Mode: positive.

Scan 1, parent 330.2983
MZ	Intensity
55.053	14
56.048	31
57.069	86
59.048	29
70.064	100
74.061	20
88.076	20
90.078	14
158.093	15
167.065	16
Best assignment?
Ion C19H40NO3+, likely [M+H]+ of C19H39NO3; structure open. Retention time: 2.3 min.
Peak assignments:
- 88.076: C4H10NO+
- 70.064: C4H8N+
- 59.048: C3H7O+
- 57.069: C4H9+
- 56.048: C3H6N+
- 55.053: C4H7+

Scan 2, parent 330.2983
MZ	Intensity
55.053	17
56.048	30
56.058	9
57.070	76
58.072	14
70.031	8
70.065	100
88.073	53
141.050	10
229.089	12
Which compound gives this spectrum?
Ion C19H40NO3+, likely [M+H]+ of C19H39NO3; structure open. Retention time: 2.3 min.
Peak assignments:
- 70.065: C4H8N+
- 57.070: C4H9+
- 56.048: C3H6N+
- 55.053: C4H7+

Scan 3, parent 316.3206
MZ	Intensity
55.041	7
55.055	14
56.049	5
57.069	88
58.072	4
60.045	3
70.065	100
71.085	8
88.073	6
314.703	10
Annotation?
[M+H]+ of C19H41NO2; a weak lead is 2-[2-hydroxyethyl(pentadecyl)amino]ethanol, CCCCCCCCCCCCCCCN(CCO)CCO or something close to it. Class: Organonitrogen compounds. Retention time: 2.3 min.
Ranked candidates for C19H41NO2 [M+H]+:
- 2-[2-hydroxyethyl(pentadecyl)amino]ethanol, CCCCCCCCCCCCCCCN(CCO)CCO: 55%
- none of these: 45%
Peak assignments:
- 71.085: C5H11+
- 70.065: C4H8N+
- 57.069: C4H9+
- 56.049: C3H6N+
- 55.055: C4H7+

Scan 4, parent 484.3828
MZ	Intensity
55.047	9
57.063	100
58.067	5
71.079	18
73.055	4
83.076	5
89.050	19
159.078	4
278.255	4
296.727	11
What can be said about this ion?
Best ion formula, uncertain: C24H54NO8+. This scan alone may not settle the call. Much of the strong signal is not assigned to this ion. Retention time: 2.3 min.

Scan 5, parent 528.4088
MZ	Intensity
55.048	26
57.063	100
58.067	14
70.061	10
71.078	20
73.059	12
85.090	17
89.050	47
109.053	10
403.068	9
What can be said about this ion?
Best ion formula, uncertain: C26H58NO9+. This scan alone may not settle the call. Much of the strong signal is not assigned to this ion. Retention time: 2.3 min.

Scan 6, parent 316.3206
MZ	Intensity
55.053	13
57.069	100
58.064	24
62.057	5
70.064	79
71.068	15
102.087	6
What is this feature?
[M+H]+ of C19H41NO2; a weak lead is 2-[2-hydroxyethyl(pentadecyl)amino]ethanol, CCCCCCCCCCCCCCCN(CCO)CCO or something close to it. Class: Organonitrogen compounds. Retention time: 2.3 min.
Ranked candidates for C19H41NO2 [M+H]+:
- 2-[2-hydroxyethyl(pentadecyl)amino]ethanol, CCCCCCCCCCCCCCCN(CCO)CCO: 53%
- none of these: 47%
Peak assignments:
- 70.064: C4H8N+
- 58.064: C3H8N+
- 57.069: C4H9+
- 55.053: C4H7+

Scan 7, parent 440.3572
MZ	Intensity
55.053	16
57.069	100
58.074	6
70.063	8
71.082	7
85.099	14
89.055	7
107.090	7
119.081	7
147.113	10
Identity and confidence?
[M+NH4]+ of C22H46O7; a weak lead is CCCCCCCCCCOCCOCCOCCOCCOCCOCCO or something close to it. This scan alone may not settle the call. Retention time: 2.3 min.
Ranked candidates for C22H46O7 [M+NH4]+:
- CCCCCCCCCCOCCOCCOCCOCCOCCOCCO: 65%
- none of these: 35%
Peak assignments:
- 57.069: C4H9+
- 55.053: C4H7+

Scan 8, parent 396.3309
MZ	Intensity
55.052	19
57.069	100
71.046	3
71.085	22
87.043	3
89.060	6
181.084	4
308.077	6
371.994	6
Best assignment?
Best ion formula, uncertain: C20H46NO6+. Retention time: 2.3 min.
Ranked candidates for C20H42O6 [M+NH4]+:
- 2-[2-[2-[2-(2-decoxyethoxy)ethoxy]ethoxy]ethoxy]ethanol, CCCCCCCCCCOCCOCCOCCOCCOCCO: 16%
- CCCCC(CC)CCCOCCOCCOCCOCCOCCO: 6%
- CCCCCCC(C)CCOCCOCCOCCOCCOCCO: 4%
- none of these: 74%
Peak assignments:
- 89.060: C4H9O2+
- 71.085: C5H11+
- 57.069: C4H9+

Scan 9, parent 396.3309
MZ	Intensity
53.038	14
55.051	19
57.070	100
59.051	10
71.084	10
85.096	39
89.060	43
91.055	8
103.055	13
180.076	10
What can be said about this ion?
Ion C20H46NO6+, likely [M+NH4]+ of C20H42O6; structure open. Class: Organooxygen compounds. Retention time: 2.3 min.
Ranked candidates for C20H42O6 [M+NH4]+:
- 2-[2-[2-[2-(2-decoxyethoxy)ethoxy]ethoxy]ethoxy]ethanol, CCCCCCCCCCOCCOCCOCCOCCOCCO: 38%
- CCCCCCC(C)CCOCCOCCOCCOCCOCCO: 6%
- none of these: 56%
Peak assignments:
- 103.055: C8H7+
- 91.055: C7H7+
- 89.060: C4H9O2+
- 71.084: C5H11+
- 57.070: C4H9+
- 53.038: C4H5+

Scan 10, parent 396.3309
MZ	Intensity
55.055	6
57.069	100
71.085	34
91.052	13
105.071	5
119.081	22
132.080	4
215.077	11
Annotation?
Ion C20H46NO6+, likely [M+NH4]+ of C20H42O6; structure open. Class: Organooxygen compounds. This scan alone may not settle the call. Retention time: 2.4 min.
Ranked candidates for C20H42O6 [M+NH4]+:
- 2-[2-[2-[2-(2-decoxyethoxy)ethoxy]ethoxy]ethoxy]ethanol, CCCCCCCCCCOCCOCCOCCOCCOCCO: 27%
- CCCCCCC(C)CCOCCOCCOCCOCCOCCO: 4%
- none of these: 69%
Peak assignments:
- 91.052: C7H7+
- 71.085: C5H11+
- 57.069: C4H9+
- 55.055: C4H7+

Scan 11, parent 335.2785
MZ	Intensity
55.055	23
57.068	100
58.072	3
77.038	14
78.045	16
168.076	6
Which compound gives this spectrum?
Best ion formula, uncertain: C18H39O5+. Retention time: 2.4 min.
Ranked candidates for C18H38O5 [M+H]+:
- 2-[2-[2-(2-decoxyethoxy)ethoxy]ethoxy]ethanol, CCCCCCCCCCOCCOCCOCCOCCO: 25%
- 2-[2-[2-[2-(8-methylnonoxy)ethoxy]ethoxy]ethoxy]ethanol, CC(C)CCCCCCCOCCOCCOCCOCCO: 4%
- 2-[2-[2-[2-(3-methylnonoxy)ethoxy]ethoxy]ethoxy]ethanol, CCCCCCC(C)CCOCCOCCOCCOCCO: 3%
- none of these: 68%
Peak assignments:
- 77.038: C6H5+
- 57.068: C4H9+
- 55.055: C4H7+

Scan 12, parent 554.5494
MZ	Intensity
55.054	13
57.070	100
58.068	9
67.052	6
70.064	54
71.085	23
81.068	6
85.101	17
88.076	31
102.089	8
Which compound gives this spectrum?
Best ion formula, uncertain: C35H72NO3+. Retention time: 2.4 min.
Peak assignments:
- 85.101: C6H13+
- 81.068: C6H9+
- 71.085: C5H11+
- 57.070: C4H9+
- 55.054: C4H7+

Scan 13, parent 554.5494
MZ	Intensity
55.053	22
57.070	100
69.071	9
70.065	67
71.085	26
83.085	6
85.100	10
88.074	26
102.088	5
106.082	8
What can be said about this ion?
Best ion formula, uncertain: C35H72NO3+. Retention time: 2.4 min.
Peak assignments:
- 85.100: C6H13+
- 83.085: C6H11+
- 71.085: C5H11+
- 69.071: C5H9+
- 57.070: C4H9+
- 55.053: C4H7+

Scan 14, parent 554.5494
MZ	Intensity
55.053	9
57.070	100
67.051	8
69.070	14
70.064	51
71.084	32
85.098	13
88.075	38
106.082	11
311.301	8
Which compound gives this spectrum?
Best ion formula, uncertain: C35H72NO3+. Retention time: 2.4 min.
Peak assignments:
- 71.084: C5H11+
- 69.070: C5H9+
- 57.070: C4H9+
- 55.053: C4H7+

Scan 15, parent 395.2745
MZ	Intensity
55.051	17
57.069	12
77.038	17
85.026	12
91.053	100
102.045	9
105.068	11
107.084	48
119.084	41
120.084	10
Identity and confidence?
Best ion formula, uncertain: C23H39O5+. This scan alone may not settle the call. Retention time: 2.4 min.
Ranked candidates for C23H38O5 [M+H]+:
- Gemeprost, CCCCC(C)(C)C(O)C=CC1C(O)CC(=O)C1CCCCC=CC(=O)OC: 18%
- none of these: 82%
Peak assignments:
- 119.084: C9H11+
- 107.084: C8H11+
- 105.068: C8H9+
- 91.053: C7H7+
- 77.038: C6H5+
- 57.069: C4H9+

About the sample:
Source: Antarctic bacteria
Mass spectrometer: Agilent QTOF
Sample metadata: treatment: lipopolysaccharide (LPS); medium: CGA
Title: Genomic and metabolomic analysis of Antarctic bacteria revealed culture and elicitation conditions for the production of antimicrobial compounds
